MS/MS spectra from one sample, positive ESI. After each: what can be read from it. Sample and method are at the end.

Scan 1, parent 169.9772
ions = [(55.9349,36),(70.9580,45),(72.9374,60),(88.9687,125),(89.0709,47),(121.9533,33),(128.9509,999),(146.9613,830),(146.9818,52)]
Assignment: Reads as inorganic or metal-containing ion. Confidence 0.80. Observed at 3.0 min.

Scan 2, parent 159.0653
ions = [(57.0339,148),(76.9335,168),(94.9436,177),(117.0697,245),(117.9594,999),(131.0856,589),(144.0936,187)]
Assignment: Best ion formula, uncertain: C7H11O4+. A better scan would help confirm this. Observed at 3.0 min.

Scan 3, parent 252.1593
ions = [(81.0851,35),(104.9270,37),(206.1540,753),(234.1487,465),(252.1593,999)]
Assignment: Likely formula C14H21NO3 ([M+H]+, ion C14H22NO3+). Confidence 0.77. Observed at 3.0 min.
Ranked candidates for C14H21NO3 [M+H]+: CCN1C(=O)C2C3CC4C(OC1(C(C)C)C42)C3O, p=0.11 | 3-(acetamidomethyl)adamantane-1-carboxylic acid, CC(=O)NCC12CC3CC(C1)CC(C(=O)O)(C3)C2, p=0.05 | not listed, p=0.84
Fragment ions: 252.1593: C14H22NO3+ (precursor) | 234.1487: C14H20NO2+ | 206.1540: C13H20NO+

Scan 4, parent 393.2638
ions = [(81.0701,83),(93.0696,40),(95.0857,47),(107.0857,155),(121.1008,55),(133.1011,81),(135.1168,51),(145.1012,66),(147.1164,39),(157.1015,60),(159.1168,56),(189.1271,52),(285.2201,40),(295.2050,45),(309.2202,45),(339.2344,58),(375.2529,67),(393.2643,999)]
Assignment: Best ion formula, uncertain: C23H37O5+. A better scan would help confirm this. Confidence 0.85. Observed at 3.1 min.
Fragment ions: 393.2643: C23H37O5+ (precursor) | 375.2529: C23H35O4+ | 309.2202: C22H29O+ | 295.2050: C21H27O+ | 189.1271: C13H17O+ | 159.1168: C12H15+ | 157.1015: C12H13+ | 147.1164: C11H15+ | 145.1012: C11H13+ | 135.1168: C10H15+ | 133.1011: C10H13+ | 121.1008: C9H13+ | 107.0857: C8H11+ | 95.0857: C7H11+ | 93.0696: C7H9+ | 81.0701: C6H9+

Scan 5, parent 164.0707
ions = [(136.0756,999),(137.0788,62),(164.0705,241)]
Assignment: Composition C9H10NO2+; not identified further. A better scan would help confirm this. Confidence 0.96. Observed at 3.1 min.
Fragment ions: 164.0705: C9H10NO2+ (precursor) | 136.0756: C8H10NO+

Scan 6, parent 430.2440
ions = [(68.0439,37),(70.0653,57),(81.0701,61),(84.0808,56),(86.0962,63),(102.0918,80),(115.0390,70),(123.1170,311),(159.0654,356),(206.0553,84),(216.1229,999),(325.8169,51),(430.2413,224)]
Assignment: [M+H]+ of C21H35NO8, probably COC(=O)CCC(=O)OCCN1C(C)(C)CC(OC(=O)CCC(=O)OC)CC1(C)C. Class: Carboxylic acids and derivatives. Confidence 0.76. Observed at 3.1 min.
Ranked candidates for C21H35NO8 [M+H]+: COC(=O)CCC(=O)OCCN1C(C)(C)CC(OC(=O)CCC(=O)OC)CC1(C)C, p=0.76 | not listed, p=0.24
Fragment ions: 430.2413: C21H36NO8+ (precursor) | 216.1229: C10H18NO4+ | 159.0654: C7H11O4+ | 123.1170: C9H15+ | 115.0390: C5H7O3+ | 102.0918: C5H12NO+ | 86.0962: C5H12N+ | 84.0808: C5H10N+ tetrahydropyridinium (piperidine type) | 81.0701: C6H9+ | 70.0653: C4H8N+

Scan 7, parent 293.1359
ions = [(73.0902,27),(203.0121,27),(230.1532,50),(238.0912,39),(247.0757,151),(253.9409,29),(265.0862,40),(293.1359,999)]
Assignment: Best ion formula, uncertain: C14H22NaO5+. Another ion of the same compound would help confirm this. Observed at 3.2 min.

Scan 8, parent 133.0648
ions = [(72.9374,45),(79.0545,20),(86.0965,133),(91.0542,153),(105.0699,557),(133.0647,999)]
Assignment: Losses from the precursor: CO to 105.0699, C2H2O to 91.0542. Low-mass fragments fit 105.0699 C8H9+, 91.0542 C7H7+, 86.0965 C5H12N+. Often a marker: 91.0542 (benzyl or tropylium), 86.0965 (leucine or isoleucine immonium); isomers are possible. Observed at 3.3 min.

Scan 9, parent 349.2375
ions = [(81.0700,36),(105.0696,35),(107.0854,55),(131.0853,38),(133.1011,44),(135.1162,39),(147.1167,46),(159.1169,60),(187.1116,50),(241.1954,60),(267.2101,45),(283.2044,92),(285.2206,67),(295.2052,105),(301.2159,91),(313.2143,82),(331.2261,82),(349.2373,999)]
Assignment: [M+H]+ of C21H32O4; best candidate, uncertain: Alfadolone, CC12CC(=O)C3C(CCC4CC(O)CCC43C)C1CCC2C(=O)CO. Confidence 0.61. Observed at 3.3 min.
Ranked candidates for C21H32O4 [M+H]+: Alfadolone, CC12CC(=O)C3C(CCC4CC(O)CCC43C)C1CCC2C(=O)CO, p=0.61 | CC(=O)C1(O)CCC2C3CCC4CC(O)CCC4(C)C3C(=O)CC21C, p=0.07 | CC12CCCCC1CCC1C2C2CC3(C(O)O2)C(C(=O)CO)CCC13, p=0.05 | CC12CCC(O)CC1CCC1C2C(=O)CC2(C)C1CCC(=O)C2(C)O, p=0.04 | not listed, p=0.23
Fragment ions: 349.2373: C21H33O4+ (precursor) | 331.2261: C21H31O3+ | 301.2159: C20H29O2+ | 295.2052: C21H27O+ | 285.2206: C20H29O+ | 267.2101: C20H27+ | 241.1954: C18H25+ | 187.1116: C13H15O+ | 159.1169: C12H15+ | 147.1167: C11H15+ | 135.1162: C10H15+ | 133.1011: C10H13+ | 131.0853: C10H11+ | 107.0854: C8H11+ | 105.0696: C8H9+ | 81.0700: C6H9+

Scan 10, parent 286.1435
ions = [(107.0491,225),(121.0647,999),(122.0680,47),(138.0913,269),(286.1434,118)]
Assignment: [M+H]+ of C17H19NO3, probably 3-(4-hydroxyphenyl)-N-[2-(4-hydroxyphenyl)ethyl]propanamide, O=C(CCc1ccc(O)cc1)NCCc1ccc(O)cc1. Class: Phenols. Confidence 0.72. Observed at 3.3 min.
Ranked candidates for C17H19NO3 [M+H]+: 3-(4-hydroxyphenyl)-N-[2-(4-hydroxyphenyl)ethyl]propanamide, O=C(CCc1ccc(O)cc1)NCCc1ccc(O)cc1, p=0.72 | not listed, p=0.28
Fragment ions: 286.1434: C17H20NO3+ (precursor) | 138.0913: C8H12NO+ | 121.0647: C8H9O+ | 107.0491: C7H7O+ hydroxybenzyl

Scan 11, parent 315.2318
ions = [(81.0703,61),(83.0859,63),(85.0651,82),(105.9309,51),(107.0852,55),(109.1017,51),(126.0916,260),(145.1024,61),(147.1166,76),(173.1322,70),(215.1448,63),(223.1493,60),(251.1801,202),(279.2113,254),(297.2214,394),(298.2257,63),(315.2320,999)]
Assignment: Composition C21H31O2+; not identified further. A better scan would help confirm this. Confidence 0.98. Observed at 3.3 min.
Ranked candidates for C21H30O2 [M+H]+: CC(=O)C1CCC2=C3CC=C4CC(O)CCC4(C)C3CCC21C, p=0.22 | not listed, p=0.78
Fragment ions: 315.2320: C21H31O2+ (precursor) | 297.2214: C21H29O+ | 279.2113: C21H27+ | 251.1801: C19H23+ | 173.1322: C13H17+ | 147.1166: C11H15+ | 109.1017: C8H13+ | 107.0852: C8H11+ | 85.0651: C5H9O+ | 83.0859: C6H11+ | 81.0703: C6H9+

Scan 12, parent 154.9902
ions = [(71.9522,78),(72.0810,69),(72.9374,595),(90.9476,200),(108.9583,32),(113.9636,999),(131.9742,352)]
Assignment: Reads as inorganic or metal-containing ion. Confidence 0.80. Observed at 3.3 min.

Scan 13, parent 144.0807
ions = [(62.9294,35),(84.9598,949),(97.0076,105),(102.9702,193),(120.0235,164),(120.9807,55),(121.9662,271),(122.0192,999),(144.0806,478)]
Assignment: Composition C10H10N+; not identified further. Possibly formed in the source. Much of the strong signal is not assigned to this ion. Observed at 3.3 min.

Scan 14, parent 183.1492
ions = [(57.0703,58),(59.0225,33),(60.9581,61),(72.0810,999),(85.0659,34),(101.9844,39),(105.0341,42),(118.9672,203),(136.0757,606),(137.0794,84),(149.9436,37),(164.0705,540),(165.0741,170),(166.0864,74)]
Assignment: Composition C10H19N2O+; not identified further. Much of the strong signal is not assigned to this ion. Observed at 3.3 min.

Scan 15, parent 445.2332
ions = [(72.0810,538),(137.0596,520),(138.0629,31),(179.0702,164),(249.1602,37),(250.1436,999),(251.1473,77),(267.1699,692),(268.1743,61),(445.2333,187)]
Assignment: [M+H]+ of C24H32N2O6; best candidate, uncertain: JBIR-94, COc1cc(CCC(=O)NCCCCNC(=O)CCc2ccc(O)c(OC)c2)ccc1O. Class: Phenols. Confidence 0.70. Observed at 3.4 min.
Ranked candidates for C24H32N2O6 [M+H]+: JBIR-94, COc1cc(CCC(=O)NCCCCNC(=O)CCc2ccc(O)c(OC)c2)ccc1O, p=0.70 | not listed, p=0.30
Fragment ions: 445.2333: C24H33N2O6+ (precursor) | 267.1699: C14H23N2O3+ | 250.1436: C14H20NO3+ | 179.0702: C10H11O3+ | 137.0596: C8H9O2+ | 72.0810: C4H10N+

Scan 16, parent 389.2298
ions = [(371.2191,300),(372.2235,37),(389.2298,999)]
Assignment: [M+Na]+ of C21H34O5; best candidate, uncertain: Arbaprostil, CCCCCC(C)(O)C=CC1C(O)CC(=O)C1CC=CCCCC(=O)O. Confidence 0.65. Observed at 3.4 min.
Ranked candidates for C21H34O5 [M+Na]+: Arbaprostil, CCCCCC(C)(O)C=CC1C(O)CC(=O)C1CC=CCCCC(=O)O, p=0.65 | Prostaglandin E2 methyl ester, CCCCCC(O)C=CC1C(O)CC(=O)C1CC=CCCCC(=O)OC, p=0.04 | CCCCCC(O)C=CC1C(CCCCCCC(=O)O)=C(C=O)CC1O, p=0.03 | not listed, p=0.28
Fragment ions: 389.2298: C21H34NaO5+ (precursor) | 371.2191: C21H32NaO4+

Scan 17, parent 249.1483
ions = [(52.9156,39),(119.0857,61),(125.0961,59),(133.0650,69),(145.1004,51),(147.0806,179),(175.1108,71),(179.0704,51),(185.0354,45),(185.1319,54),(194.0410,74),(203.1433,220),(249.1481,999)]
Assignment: Likely formula C15H20O3 ([M+H]+, ion C15H21O3+). Confidence 0.84. Observed at 3.4 min.
Ranked candidates for C15H20O3 [M+H]+: Terrecyclic Acid, C=C1C(=O)CC2C3CCC(C(=O)O)C12CC3(C)C, p=0.14 | not listed, p=0.86
Fragment ions: 249.1481: C15H21O3+ (precursor) | 203.1433: C14H19O+ | 185.1319: C14H17+ | 179.0704: C10H11O3+ | 175.1108: C12H15O+ | 147.0806: C10H11O+ | 145.1004: C11H13+ | 133.0650: C9H9O+ | 125.0961: C8H13O+ | 119.0857: C9H11+

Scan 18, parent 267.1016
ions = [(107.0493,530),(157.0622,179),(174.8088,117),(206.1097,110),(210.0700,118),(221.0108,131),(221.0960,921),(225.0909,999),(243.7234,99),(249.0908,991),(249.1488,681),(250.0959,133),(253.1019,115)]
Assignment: Losses from the precursor: H2O to 249.0908, C2H2O to 225.0909, CH2O2 to 221.0960. Ranked ion formulas (unconfirmed): C17H15O3+ (55% of fragment height). Assuming C17H15O3+: peaks explained: 249.0908 C17H13O2+, 225.0909 C15H13O2+, 221.0960 C16H13O+, 107.0493 C7H7O+. Observed at 3.4 min.

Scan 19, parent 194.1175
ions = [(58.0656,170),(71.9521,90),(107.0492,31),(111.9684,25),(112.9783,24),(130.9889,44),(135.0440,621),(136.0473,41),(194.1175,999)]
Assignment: Likely formula C11H16NO2 ([M]+, ion C11H16NO2+). Confidence 0.81. Observed at 3.4 min.
Ranked candidates for C11H16NO2 [M]+: (4-carboxyphenyl)methyl-trimethylazanium, C[N+](C)(C)Cc1ccc(C(=O)O)cc1, p=0.48 | (3-carboxyphenyl)methyl-trimethylazanium, C[N+](C)(C)Cc1cccc(C(=O)O)c1, p=0.03 | not listed, p=0.49
Fragment ions: 194.1175: C11H16NO2+ (precursor) | 135.0440: C8H7O2+ | 107.0492: C7H7O+ | 58.0656: C3H8N+

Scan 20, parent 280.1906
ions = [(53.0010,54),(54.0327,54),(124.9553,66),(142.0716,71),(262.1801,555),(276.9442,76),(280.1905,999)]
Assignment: Best ion formula, uncertain: C16H26NO3+. Confidence 0.86. Observed at 3.5 min.
Ranked candidates for C16H25NO3 [M+H]+: CC1CC(O)C23CCCN4CCCC42C(=O)CC3C1O, p=0.10 | CC1CC(O)C2(CCCN3CCCC32)C2CC(=O)OC12, p=0.06 | Serratezomine A, CC1CC2OC(=O)CC(C1O)C21CCCN2CCCC21, p=0.06 | not listed, p=0.78
Fragment ions: 280.1905: C16H26NO3+ (precursor) | 262.1801: C16H24NO2+

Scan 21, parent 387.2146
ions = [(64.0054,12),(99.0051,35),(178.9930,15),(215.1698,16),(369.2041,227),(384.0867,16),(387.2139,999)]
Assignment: Best ion formula, uncertain: C21H32NaO5+. Confidence 0.84. Observed at 3.5 min.
Fragment ions: 387.2139: C21H32NaO5+ (precursor) | 369.2041: C21H30NaO4+ | 99.0051: C2H4NaO3+

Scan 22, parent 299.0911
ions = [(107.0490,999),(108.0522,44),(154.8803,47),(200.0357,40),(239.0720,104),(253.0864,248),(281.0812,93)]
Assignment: Likely formula C17H14O5 ([M+H]+, ion C17H15O5+). Confidence 0.86. Observed at 3.5 min.
Ranked candidates for C17H14O5 [M+H]+: O=C1C=C(c2ccc(O)cc2O)C(Cc2ccc(O)cc2)O1, p=0.49 | O=C(O)C=C1c2ccc(O)cc2OC1Cc1ccc(O)cc1, p=0.04 | O=C1OC(Cc2ccc(O)cc2)C(c2ccc(O)cc2)=C1O, p=0.03 | not listed, p=0.44
Fragment ions: 281.0812: C17H13O4+ | 253.0864: C16H13O3+ | 107.0490: C7H7O+

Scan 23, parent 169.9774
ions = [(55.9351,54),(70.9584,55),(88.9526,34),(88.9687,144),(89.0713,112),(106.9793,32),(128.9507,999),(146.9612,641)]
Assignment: Reads as inorganic or metal-containing ion. Confidence 0.80. Observed at 3.5 min.

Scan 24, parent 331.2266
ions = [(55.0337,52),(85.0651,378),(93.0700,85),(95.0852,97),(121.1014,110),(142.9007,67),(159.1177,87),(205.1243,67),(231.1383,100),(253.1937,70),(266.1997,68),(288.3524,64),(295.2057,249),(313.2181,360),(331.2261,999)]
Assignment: Composition C21H31O3+; not identified further. Class: Steroids and steroid derivatives. A better scan would help confirm this. Confidence 0.98. Observed at 3.5 min.
Ranked candidates: Alfadolone, CC12CC(=O)C3C(CCC4CC(O)CCC43C)C1CCC2C(=O)CO as [M+H-H2O]+, p=0.30 | CC(=O)C1CCC2C3CCC4(O)CC=CCC4(C)C3C(=O)CC12C as [M+H]+, p=0.07 | 19-Hydroxyprogesterone, CC(=O)C1CCC2C3CCC4=CC(=O)CCC4(CO)C3CCC12C as [M+H]+, p=0.06 | CC(=O)C1CCC2C3CCC4=CC(=O)C(O)CC4(C)C3CCC12C as [M+H]+, p=0.03 | CC(=O)C1CCC2C3CCC4=CC(=O)CC(O)C4(C)C3CCC12C as [M+H]+, p=0.03 | not listed, p=0.51
Fragment ions: 331.2261: C21H31O3+ (precursor) | 295.2057: C21H27O+ | 231.1383: C15H19O2+ | 159.1177: C12H15+ | 121.1014: C9H13+ | 95.0852: C7H11+ | 93.0700: C7H9+ | 85.0651: C5H9O+

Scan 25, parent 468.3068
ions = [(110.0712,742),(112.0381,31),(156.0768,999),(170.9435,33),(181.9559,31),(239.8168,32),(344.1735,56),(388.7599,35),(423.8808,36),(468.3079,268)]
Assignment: Best ion formula, uncertain: C24H42N3O6+. Confidence 0.65. Observed at 3.6 min.
Fragment ions: 468.3079: C24H42N3O6+ (precursor) | 156.0768: C6H10N3O2+ | 110.0712: C5H8N3+

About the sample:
Sample origin: Rattus
Mass spectrometer: Q Exactive
Preparation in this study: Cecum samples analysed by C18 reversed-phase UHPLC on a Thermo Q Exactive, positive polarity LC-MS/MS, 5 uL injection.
Material: cecum
Method: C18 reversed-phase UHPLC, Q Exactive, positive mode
Data set: SEED - Rat Cecum
